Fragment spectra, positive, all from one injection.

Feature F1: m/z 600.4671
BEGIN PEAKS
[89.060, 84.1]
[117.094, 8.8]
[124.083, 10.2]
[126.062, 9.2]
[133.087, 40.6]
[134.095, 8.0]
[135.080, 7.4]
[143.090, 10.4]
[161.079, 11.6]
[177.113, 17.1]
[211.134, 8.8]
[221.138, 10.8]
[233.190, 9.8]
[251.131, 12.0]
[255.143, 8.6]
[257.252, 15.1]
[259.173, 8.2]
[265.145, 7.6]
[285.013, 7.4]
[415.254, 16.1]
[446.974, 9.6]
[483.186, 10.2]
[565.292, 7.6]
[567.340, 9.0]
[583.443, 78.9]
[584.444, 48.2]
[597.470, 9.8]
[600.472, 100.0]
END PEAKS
Tentatively Polidocanol, CCCCCCCCCCCCOCCOCCOCCOCCOCCOCCOCCOCCOCCO or a related isomer (C30H62O10, [M+NH4]+). Likely class: Organooxygen compounds. It comes off at 9.0 min.
Peak formulas, by exact mass: 600.472 = precursor; 583.443 = C30H63O10+ loss of NH3; 415.254 = C18H39O10+; 265.145 = C15H21O4+; 255.143 = C10H23O7+; 233.190 = C16H25O+; 221.138 = C10H21O5+; 211.134 = C12H19O3+; 177.113 = C8H17O4+; 135.080 = C9H11O+; 133.087 = C6H13O3+; 89.060 = C4H9O2+
Chance of each structure for C30H62O10 [M+NH4]+: 0.62 Polidocanol, CCCCCCCCCCCCOCCOCCOCCOCCOCCOCCOCCOCCOCCO; 0.38 other

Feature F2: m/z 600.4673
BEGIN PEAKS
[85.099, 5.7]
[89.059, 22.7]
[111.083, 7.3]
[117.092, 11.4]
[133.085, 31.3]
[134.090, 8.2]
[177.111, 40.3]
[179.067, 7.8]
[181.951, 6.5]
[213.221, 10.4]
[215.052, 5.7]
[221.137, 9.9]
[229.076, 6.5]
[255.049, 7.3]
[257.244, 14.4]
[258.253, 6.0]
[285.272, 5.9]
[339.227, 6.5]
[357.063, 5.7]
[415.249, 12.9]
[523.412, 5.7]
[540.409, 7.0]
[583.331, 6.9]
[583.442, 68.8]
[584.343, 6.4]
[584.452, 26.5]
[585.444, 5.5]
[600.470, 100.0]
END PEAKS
Tentatively Polidocanol, CCCCCCCCCCCCOCCOCCOCCOCCOCCOCCOCCOCCOCCO or a related isomer (C30H62O10, [M+NH4]+). It comes off at 9.0 min.
Peak formulas, by exact mass: 600.470 = precursor; 583.442 = C30H63O10+ loss of NH3; 540.409 = C27H58NO9+ loss of C3H8O; 221.137 = C10H21O5+; 213.221 = C14H29O+; 177.111 = C8H17O4+; 117.092 = C6H13O2+; 89.059 = C4H9O2+
Chance of each structure for C30H62O10 [M+NH4]+: 0.62 Polidocanol, CCCCCCCCCCCCOCCOCCOCCOCCOCCOCCOCCOCCOCCO; 0.38 other

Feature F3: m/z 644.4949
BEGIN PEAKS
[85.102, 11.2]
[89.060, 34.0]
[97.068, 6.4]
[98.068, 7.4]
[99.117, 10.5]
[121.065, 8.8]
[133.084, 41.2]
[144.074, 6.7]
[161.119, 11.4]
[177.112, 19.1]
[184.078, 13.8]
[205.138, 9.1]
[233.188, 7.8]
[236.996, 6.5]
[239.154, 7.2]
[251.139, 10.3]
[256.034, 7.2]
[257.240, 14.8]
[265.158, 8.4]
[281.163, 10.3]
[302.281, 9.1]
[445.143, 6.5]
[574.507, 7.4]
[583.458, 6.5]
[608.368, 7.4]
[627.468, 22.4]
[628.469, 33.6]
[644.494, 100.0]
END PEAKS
Best ion formula, uncertain: C32H70NO11+. It comes off at 9.0 min.

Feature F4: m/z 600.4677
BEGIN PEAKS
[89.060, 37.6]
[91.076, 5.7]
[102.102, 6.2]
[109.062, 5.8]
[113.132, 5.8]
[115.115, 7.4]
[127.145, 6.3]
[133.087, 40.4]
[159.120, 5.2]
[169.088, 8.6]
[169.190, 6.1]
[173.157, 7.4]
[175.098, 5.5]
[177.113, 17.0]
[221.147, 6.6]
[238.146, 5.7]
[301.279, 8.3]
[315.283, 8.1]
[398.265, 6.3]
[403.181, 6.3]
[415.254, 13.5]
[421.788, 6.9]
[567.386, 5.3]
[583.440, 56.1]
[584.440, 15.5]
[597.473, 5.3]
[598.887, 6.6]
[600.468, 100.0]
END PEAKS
Tentatively Polidocanol, CCCCCCCCCCCCOCCOCCOCCOCCOCCOCCOCCOCCOCCO or a related isomer (C30H62O10, [M+NH4]+). It comes off at 9.0 min.

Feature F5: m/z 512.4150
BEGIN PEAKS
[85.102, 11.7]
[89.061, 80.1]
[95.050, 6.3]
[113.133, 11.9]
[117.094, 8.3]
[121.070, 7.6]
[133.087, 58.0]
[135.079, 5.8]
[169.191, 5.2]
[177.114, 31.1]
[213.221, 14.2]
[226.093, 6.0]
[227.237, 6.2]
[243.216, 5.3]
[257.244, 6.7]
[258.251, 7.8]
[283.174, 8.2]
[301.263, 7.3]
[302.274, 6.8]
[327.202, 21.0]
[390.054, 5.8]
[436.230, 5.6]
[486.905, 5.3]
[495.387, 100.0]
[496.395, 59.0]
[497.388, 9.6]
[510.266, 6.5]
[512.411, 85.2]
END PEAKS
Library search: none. Formula: undetermined. Precursor loses NH3 to 495.387. Fragments with one fitting formula: 133.087 C6H13O3+, 113.133 C8H17+, 95.050 C6H7O+. Commonly read as 133.087 (polyethylene glycol unit), though other structures fit. It comes off at 9.0 min.

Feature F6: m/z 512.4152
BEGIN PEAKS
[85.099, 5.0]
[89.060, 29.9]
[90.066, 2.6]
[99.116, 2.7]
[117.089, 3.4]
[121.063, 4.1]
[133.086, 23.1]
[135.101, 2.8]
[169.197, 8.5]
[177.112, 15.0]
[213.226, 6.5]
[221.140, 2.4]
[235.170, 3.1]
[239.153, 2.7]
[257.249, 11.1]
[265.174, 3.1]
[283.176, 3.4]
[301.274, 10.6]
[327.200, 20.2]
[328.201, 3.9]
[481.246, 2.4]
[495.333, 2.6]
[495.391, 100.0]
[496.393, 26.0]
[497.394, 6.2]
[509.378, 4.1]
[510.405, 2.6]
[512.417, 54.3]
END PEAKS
Tentatively Dodecylheptaglycol, CCCCCCCCCCCCOCCOCCOCCOCCOCCOCCOCCO or a related isomer (C26H54O8, [M+NH4]+). It comes off at 9.0 min.
Peak formulas, by exact mass: 512.417 = precursor; 495.391 = C26H55O8+ loss of NH3; 327.200 = C14H31O8+; 257.249 = C16H33O2+; 177.112 = C8H17O4+; 133.086 = C6H13O3+; 89.060 = C4H9O2+
Chance of each structure for C26H54O8 [M+NH4]+: 0.68 Dodecylheptaglycol, CCCCCCCCCCCCOCCOCCOCCOCCOCCOCCOCCO; 0.32 other

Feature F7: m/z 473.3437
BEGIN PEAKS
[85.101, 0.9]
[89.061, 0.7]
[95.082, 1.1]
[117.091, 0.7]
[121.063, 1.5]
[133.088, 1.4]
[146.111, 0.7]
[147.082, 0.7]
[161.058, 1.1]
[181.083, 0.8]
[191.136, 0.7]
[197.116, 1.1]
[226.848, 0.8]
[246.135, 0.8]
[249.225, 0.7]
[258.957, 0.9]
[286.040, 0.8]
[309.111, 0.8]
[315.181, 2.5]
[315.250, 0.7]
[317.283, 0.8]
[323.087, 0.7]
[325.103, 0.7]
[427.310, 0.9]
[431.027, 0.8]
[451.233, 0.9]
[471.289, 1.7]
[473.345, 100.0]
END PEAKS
Ion formula C24H50NaO7+; adduct and structure open. This ion alone may not settle the call. It comes off at 9.0 min.

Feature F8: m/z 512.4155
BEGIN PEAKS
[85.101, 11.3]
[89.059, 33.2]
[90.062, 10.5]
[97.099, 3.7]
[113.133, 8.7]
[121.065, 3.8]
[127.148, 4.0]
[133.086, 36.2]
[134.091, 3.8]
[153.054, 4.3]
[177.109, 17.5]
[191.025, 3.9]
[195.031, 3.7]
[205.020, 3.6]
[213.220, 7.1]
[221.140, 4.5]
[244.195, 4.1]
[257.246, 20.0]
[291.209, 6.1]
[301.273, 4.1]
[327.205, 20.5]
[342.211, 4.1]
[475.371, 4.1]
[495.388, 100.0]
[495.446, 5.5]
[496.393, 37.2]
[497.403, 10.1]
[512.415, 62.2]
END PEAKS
Best ion formula, uncertain: C26H58NO8+. A better scan would help confirm this. It comes off at 9.1 min.
Peak formulas, by exact mass: 512.415 = precursor; 495.388 = C26H55O8+ loss of NH3; 342.211 = C14H32NO8+; 153.054 = C8H9O3+; 133.086 = C6H13O3+; 127.148 = C9H19+; 113.133 = C8H17+; 89.059 = C4H9O2+; 85.101 = C6H13+
Chance of each structure for C26H54O8 [M+NH4]+: 0.24 Dodecylheptaglycol, CCCCCCCCCCCCOCCOCCOCCOCCOCCOCCOCCO; 0.76 other

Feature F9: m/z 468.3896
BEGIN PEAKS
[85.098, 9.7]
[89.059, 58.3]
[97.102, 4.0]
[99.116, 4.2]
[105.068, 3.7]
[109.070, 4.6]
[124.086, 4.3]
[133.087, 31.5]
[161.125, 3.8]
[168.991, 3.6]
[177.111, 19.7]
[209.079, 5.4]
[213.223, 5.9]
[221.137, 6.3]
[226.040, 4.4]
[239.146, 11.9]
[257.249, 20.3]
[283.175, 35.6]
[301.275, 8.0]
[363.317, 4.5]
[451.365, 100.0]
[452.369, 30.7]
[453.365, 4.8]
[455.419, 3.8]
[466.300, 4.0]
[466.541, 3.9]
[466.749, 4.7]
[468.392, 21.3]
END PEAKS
Best ion formula, uncertain: C24H54NO7+. A better scan would help confirm this. It comes off at 9.1 min.
Peak formulas, by exact mass: 468.392 = precursor; 451.365 = C24H51O7+ loss of NH3; 283.175 = C12H27O7+; 99.116 = C7H15+
Chance of each structure for C24H50O7 [M+NH4]+: 0.32 Hexaethylene glycol monododecyl ether, CCCCCCCCCCCCOCCOCCOCCOCCOCCOCCO; 0.68 other

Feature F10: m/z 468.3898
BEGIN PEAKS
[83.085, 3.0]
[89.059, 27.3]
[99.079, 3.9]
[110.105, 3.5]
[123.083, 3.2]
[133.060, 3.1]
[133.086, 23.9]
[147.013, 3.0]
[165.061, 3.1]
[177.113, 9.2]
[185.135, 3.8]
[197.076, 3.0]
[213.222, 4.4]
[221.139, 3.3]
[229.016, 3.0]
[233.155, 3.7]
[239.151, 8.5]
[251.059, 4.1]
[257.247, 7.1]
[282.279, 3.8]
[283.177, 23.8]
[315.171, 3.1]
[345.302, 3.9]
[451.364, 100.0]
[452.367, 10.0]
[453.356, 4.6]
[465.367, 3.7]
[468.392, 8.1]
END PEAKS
Tentatively Hexaethylene glycol monododecyl ether, CCCCCCCCCCCCOCCOCCOCCOCCOCCOCCO or a related isomer (C24H50O7, [M+NH4]+). Likely class: Organooxygen compounds. It comes off at 9.1 min.
Peak formulas, by exact mass: 468.392 = precursor; 451.364 = C24H51O7+ loss of NH3; 257.247 = C16H33O2+; 213.222 = C14H29O+
Chance of each structure for C24H50O7 [M+NH4]+: 0.67 Hexaethylene glycol monododecyl ether, CCCCCCCCCCCCOCCOCCOCCOCCOCCOCCO; 0.33 other

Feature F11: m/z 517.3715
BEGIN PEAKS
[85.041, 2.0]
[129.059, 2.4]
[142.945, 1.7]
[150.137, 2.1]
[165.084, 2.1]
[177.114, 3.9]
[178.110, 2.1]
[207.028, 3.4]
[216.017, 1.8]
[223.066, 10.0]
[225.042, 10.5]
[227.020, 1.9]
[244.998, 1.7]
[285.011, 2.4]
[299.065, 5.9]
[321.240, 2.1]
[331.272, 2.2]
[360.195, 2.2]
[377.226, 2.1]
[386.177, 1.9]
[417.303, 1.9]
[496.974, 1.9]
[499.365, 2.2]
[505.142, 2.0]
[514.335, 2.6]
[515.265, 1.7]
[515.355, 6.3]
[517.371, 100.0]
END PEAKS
Ion formula C26H54NaO8+; adduct and structure open. This ion alone may not settle the call. It comes off at 9.1 min.

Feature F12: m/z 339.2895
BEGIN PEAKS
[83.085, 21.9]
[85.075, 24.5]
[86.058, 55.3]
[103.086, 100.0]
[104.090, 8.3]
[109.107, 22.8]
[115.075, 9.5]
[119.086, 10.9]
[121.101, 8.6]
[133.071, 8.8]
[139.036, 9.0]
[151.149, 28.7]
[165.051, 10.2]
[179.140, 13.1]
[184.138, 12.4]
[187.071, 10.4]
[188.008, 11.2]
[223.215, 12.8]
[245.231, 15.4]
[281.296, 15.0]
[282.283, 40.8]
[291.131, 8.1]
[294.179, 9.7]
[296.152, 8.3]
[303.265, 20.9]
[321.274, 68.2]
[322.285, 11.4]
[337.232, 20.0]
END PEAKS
Best ion formula, uncertain: C21H39O3+. Much of the strong signal is not assigned to this ion. It comes off at 9.1 min.

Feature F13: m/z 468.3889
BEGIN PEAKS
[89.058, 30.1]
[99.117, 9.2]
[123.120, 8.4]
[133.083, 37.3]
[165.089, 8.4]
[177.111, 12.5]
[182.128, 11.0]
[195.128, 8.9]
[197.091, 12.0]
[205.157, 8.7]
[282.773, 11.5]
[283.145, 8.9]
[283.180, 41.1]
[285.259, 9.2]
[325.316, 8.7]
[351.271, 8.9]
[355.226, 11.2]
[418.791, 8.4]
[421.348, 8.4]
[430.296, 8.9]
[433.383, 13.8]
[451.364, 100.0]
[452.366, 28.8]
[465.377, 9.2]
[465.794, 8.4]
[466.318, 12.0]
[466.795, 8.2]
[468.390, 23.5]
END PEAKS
Tentatively Hexaethylene glycol monododecyl ether, CCCCCCCCCCCCOCCOCCOCCOCCOCCOCCO or a related isomer (C24H50O7, [M+NH4]+). It comes off at 9.1 min.

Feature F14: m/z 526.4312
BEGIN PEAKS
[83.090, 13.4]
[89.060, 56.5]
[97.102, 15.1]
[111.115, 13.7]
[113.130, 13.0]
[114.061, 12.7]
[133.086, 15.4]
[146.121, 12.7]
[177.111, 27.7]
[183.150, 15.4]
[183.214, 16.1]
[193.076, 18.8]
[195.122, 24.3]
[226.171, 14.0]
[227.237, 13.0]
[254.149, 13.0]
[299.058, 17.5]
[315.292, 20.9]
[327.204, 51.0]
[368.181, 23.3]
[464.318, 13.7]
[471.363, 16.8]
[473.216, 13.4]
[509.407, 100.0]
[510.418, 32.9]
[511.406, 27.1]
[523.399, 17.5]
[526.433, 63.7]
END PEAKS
Best ion formula, uncertain: C27H60NO8+. The call may need more than this one scan. It comes off at 9.1 min.

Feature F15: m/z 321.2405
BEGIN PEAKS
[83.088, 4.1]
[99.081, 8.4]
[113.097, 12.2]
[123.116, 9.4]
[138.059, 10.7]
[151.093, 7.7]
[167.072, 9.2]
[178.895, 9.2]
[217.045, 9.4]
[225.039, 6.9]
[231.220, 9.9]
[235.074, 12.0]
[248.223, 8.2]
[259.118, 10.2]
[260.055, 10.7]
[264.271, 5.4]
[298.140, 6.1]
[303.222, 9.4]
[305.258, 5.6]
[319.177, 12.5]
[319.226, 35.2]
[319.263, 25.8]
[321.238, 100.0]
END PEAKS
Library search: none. Formula: undetermined. Fragments with one fitting formula: 113.097 C7H13O+, 99.081 C6H11O+. It comes off at 9.1 min.

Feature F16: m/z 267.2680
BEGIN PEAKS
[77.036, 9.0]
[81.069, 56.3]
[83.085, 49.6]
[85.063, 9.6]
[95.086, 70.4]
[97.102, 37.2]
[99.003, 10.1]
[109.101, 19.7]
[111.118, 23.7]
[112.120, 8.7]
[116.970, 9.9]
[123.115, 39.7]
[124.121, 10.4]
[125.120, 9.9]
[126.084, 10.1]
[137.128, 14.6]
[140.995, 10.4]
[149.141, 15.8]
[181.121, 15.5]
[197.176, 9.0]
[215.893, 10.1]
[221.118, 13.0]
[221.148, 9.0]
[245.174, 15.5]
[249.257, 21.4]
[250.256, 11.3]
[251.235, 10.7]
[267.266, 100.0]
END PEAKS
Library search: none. Ranked ion formulas (unconfirmed): C18H35O+ (score 0.89, explains 35%). Assuming C18H35O+: fragments: 249.257 C18H33+, 109.101 C8H13+, 95.086 C7H11+, 83.085 C6H11+, 81.069 C6H9+. Precursor loses H2O to 249.257. It comes off at 9.1 min.

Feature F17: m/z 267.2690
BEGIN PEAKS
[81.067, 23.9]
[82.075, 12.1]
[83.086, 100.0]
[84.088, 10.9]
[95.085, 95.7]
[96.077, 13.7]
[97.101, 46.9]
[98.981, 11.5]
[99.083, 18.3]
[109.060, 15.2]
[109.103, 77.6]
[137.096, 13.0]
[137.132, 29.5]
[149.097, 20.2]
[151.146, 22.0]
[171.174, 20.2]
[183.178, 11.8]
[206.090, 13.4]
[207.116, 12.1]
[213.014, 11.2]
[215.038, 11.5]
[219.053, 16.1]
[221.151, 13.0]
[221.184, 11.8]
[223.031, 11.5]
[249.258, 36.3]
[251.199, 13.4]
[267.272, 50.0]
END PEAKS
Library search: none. Formula: undetermined. Precursor loses H2O to 249.258. Fragments with one fitting formula: 137.132 C10H17+, 97.101 C7H13+, 95.085 C7H11+, 83.086 C6H11+. It comes off at 9.2 min.

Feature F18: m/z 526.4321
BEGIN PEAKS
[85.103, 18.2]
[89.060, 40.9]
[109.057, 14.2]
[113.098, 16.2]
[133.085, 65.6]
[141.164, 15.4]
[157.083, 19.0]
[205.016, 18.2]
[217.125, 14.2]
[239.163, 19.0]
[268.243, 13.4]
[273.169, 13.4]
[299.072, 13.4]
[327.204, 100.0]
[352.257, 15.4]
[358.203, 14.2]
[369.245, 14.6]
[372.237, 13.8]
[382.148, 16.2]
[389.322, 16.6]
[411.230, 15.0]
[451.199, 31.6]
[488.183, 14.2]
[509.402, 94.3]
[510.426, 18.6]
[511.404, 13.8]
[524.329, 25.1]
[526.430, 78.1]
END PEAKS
Best ion formula, uncertain: C27H60NO8+. The call may need more than this one scan. It comes off at 9.2 min.

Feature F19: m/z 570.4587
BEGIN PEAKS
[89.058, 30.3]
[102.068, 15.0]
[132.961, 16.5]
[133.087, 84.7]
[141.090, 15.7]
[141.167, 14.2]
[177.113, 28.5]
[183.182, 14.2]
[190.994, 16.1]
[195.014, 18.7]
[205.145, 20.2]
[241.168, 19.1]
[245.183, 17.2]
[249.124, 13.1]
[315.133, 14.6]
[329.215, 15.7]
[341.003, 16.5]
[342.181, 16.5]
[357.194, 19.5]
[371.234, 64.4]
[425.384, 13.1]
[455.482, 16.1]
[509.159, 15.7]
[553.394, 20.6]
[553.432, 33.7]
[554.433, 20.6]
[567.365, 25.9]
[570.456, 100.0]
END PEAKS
Best ion formula, uncertain: C29H64NO9+. It comes off at 9.2 min.

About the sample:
Acquired on: maXis 4G
Run type: blank
Dataset: Nobel twin study blood plasma
